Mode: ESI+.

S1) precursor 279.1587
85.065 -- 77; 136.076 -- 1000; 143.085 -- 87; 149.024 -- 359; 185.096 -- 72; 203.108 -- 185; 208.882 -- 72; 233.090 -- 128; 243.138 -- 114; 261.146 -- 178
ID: Ion C16H23O4+, likely [M+H]+ of C16H22O4; structure open. Much of the strong signal is not assigned to this ion. tR 402 s. Collision energy 32.

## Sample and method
Organism or sample type: Homo sapiens
Mass spectrometer: Thermo Q Exactive HF-X Orbitrap
Study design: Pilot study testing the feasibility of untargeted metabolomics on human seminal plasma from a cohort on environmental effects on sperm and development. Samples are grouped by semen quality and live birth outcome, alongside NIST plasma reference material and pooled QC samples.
Birth outcome: Not-live birth
Material: seminal plasma
Clinical group: normal semen quality
This injection: seminal quality: NSQ
Dataset: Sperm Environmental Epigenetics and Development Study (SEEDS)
